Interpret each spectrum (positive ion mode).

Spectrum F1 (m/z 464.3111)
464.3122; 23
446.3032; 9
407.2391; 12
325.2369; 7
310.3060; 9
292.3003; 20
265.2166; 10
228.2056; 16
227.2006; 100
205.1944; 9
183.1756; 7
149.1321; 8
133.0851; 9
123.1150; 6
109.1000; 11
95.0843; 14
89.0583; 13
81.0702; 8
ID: Small ions: 149.1321 C11H17+, 133.0851 C6H13O3+, 109.1000 C8H13+. No confident formula. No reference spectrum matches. RT 5.2 min.

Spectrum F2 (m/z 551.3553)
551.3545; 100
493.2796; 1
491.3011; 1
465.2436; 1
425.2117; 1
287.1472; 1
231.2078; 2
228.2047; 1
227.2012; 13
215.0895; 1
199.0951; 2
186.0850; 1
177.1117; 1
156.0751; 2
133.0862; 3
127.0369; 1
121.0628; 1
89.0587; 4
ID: Likely formula C29H52O8 ([M+Na]+, ion C29H52NaO8+). Class: Benzene and substituted derivatives. Confidence 0.91. RT 5.4 min.
Structure candidates for C29H52O8 [M+Na]+, most likely first: CCCCCCC(C)(C)c1ccc(OCCOCCOCCOCCOCCOCCOCCO)cc1, p=0.29 | CCC(C)(C)CC(C)(C)c1ccc(OCCOCCOCCOCCOCCOCCOCCO)cc1 (in silico), p=0.04 | other, p=0.67
Peak formulas, by exact mass: 199.0951 = C10H15O4+ | 215.0895 = C10H15O5+ | 287.1472 = C14H23O6+ | 425.2117 = C20H34NaO8+ | 465.2436 = C23H38NaO8+ (C6H14 lost) | 551.3545 = C29H52NaO8+ precursor

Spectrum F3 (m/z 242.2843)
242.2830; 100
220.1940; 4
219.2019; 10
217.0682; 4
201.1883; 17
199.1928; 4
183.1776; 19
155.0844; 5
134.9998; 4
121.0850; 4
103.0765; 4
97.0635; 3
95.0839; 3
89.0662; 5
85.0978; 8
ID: Tentative composition C16H36N+. RT 5.2 min.

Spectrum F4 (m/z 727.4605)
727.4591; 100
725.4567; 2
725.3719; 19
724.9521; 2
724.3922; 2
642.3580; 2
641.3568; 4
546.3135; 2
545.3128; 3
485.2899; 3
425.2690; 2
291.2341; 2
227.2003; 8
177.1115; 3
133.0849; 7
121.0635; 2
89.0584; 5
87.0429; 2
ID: Tentative composition C37H68NaO12+. RT 5.4 min.

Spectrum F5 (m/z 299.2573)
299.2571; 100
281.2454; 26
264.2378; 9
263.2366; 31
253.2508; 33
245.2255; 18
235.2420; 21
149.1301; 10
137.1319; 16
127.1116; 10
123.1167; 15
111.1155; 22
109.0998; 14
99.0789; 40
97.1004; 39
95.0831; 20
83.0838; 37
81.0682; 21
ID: Likely formula C18H34O3 ([M+H]+, ion C18H35O3+). Confidence 0.85. RT 5.5 min.
Peak formulas, by exact mass: 97.1004 = C7H13+ | 99.0789 = C6H11O+ | 109.0998 = C8H13+ | 111.1155 = C8H15+ | 123.1167 = C9H15+ | 127.1116 = C8H15O+ | 137.1319 = C10H17+ | 245.2255 = C18H29+ (3 H2O lost) | 253.2508 = C17H33O+ (CH2O2 lost) | 263.2366 = C18H31O+ (2 H2O lost) | 281.2454 = C18H33O2+ (H2O lost) | 299.2571 = C18H35O3+ precursor

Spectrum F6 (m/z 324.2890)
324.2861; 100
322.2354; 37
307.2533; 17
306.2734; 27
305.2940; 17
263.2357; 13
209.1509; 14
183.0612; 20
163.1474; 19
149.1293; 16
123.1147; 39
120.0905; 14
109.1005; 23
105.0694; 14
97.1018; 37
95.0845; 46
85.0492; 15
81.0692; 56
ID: Small ions: 163.1474 C12H19+, 109.1005 C8H13+, 105.0694 C8H9+, 95.0845 C7H11+, 81.0692 C6H9+. No confident formula. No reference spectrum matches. RT 5.5 min.

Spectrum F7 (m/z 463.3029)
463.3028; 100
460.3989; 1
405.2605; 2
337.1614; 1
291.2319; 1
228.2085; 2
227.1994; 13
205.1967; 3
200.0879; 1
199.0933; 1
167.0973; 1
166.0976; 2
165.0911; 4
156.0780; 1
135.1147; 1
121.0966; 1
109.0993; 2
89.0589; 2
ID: Small ions: 121.0966 C4H13N2O2+, 89.0589 C4H9O2+. No confident formula. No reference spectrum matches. RT 5.5 min.

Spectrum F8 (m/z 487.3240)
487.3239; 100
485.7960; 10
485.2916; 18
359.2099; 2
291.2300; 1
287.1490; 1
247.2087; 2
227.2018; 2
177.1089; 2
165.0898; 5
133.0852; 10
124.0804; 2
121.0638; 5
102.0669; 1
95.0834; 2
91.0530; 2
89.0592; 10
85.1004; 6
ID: Small ions: 133.0852 C6H13O3+, 89.0592 C4H9O2+, 85.1004 C6H13+. Commonly read as 133.0852 (polyethylene glycol unit), 89.0592 (polyethylene glycol unit), though other structures fit. No confident formula. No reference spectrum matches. RT 5.4 min.

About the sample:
Source: Homo sapiens
MS platform: maXis
Extract: 90% ethanol-water
Material: feces (swab extract)
Dataset: AMG Veg 500 09222016
Repository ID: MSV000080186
